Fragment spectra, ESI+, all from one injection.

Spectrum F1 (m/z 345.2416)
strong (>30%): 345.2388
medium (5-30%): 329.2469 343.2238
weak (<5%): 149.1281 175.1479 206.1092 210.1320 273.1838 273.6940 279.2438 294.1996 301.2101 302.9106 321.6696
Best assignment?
Ion formula C20H34NaO3+; adduct and structure open. Another ion of the same compound would help confirm this. RT = 8.0 min

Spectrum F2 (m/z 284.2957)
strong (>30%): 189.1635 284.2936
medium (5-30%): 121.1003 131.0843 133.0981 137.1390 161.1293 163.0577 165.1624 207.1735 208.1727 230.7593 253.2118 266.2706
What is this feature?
Tentative composition C18H38NO+. A better scan would help confirm this. RT = 9.1 min

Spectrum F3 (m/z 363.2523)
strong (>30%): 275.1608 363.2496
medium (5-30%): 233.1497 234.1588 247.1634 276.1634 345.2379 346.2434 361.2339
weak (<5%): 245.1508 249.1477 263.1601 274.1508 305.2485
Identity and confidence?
C20H36NaO4+; most likely C20H36O4 as [M+Na]+. No structure assigned. RT = 8.0 min.
Fragment ions: 233.1497: C13H22NaO2+; 249.1477: C13H22NaO3+; 263.1601: C14H24NaO3+; 275.1608: C15H24NaO3+ loss of C5H12O; 345.2379: C20H34NaO3+ loss of H2O; 363.2496: precursor

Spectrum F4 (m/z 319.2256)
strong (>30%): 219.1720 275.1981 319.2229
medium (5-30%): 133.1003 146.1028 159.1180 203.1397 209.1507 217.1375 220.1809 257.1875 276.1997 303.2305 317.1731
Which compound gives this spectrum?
Tentative composition C20H31O3+. RT = 7.7 min.
Fragment ions: 133.1003: C10H13+; 159.1180: C12H15+; 219.1720: C15H23O+; 257.1875: C18H25O+ loss of C2H6O2; 275.1981: C18H27O2+ loss of C2H4O; 319.2229: precursor

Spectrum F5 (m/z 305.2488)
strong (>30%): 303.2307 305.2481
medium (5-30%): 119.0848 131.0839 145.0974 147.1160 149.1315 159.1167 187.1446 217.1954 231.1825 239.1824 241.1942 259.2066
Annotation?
Ion formula C20H33O2+; adduct and structure open. RT = 7.5 min

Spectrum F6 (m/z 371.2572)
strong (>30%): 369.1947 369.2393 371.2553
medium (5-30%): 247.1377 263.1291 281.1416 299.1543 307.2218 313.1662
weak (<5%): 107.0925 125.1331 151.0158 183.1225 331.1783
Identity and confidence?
Tentative composition C24H35O3+. A better scan would help confirm this. Much of the strong signal is not assigned to this ion. RT = 8.1 min

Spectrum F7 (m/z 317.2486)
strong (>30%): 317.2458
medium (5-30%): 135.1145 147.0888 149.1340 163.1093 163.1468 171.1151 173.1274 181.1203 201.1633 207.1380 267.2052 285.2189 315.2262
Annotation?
Tentative composition C21H33O2+. RT = 9.1 min

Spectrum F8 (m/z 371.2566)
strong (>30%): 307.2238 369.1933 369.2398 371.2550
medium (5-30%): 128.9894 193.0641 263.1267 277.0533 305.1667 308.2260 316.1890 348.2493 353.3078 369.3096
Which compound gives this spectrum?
Tentative composition C22H36NaO3+. Another ion of the same compound would help confirm this. RT = 8.5 min

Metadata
Sample origin: Cyanobacteria
Acquired on: maXis
Preparation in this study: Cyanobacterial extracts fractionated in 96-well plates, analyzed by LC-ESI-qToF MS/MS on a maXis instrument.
This injection: method: LC-ESI-qToF MS/MS, maXis
Data set: Cyanobacteria
